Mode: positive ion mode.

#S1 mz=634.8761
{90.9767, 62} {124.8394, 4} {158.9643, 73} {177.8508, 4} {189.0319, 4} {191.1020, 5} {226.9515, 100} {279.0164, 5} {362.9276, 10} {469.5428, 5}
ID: Reads as inorganic or metal-containing ion. Observed at 835 s.

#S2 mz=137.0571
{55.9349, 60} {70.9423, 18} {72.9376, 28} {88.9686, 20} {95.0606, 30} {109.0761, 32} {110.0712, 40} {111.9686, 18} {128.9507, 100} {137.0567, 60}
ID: Low-mass fragments fit 95.0606 C5H7N2+. Observed at 839 s.

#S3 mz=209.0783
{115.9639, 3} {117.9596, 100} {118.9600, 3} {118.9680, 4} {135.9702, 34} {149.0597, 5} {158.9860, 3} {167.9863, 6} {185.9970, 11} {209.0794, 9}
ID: Best ion formula, uncertain: C9H14NaO4+. Possibly formed in the source. Much of the strong signal is not assigned to this ion. Observed at 841 s.

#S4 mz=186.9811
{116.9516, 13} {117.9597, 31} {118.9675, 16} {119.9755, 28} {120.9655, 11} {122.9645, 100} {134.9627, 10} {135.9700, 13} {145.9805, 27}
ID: Reads as inorganic or metal-containing ion. Observed at 844 s.

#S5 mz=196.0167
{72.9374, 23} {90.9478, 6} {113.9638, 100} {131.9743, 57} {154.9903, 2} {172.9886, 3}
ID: Reads as inorganic or metal-containing ion. Observed at 848 s.

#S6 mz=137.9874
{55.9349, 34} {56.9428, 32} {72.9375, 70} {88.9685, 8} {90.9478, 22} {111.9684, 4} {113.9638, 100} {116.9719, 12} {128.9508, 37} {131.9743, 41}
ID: Reads as inorganic or metal-containing ion. Observed at 850 s.

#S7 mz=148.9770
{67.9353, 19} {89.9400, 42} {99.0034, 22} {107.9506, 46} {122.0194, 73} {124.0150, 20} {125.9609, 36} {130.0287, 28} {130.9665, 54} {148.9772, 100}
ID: Reads as inorganic or metal-containing ion. Observed at 881 s.

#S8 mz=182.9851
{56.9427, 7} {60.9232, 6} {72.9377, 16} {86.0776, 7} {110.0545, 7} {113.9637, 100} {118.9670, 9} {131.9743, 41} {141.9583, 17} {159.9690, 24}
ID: Reads as inorganic or metal-containing ion. Observed at 909 s.

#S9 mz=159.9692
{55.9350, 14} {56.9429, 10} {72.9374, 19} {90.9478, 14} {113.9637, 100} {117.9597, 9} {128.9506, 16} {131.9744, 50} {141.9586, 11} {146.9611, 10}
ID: Reads as inorganic or metal-containing ion. Observed at 913 s.

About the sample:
Instrument: Q Exactive
Method: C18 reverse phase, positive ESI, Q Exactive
Run type: blank
Title: SD Zoo - Rhino fecal samples 2019
Accession: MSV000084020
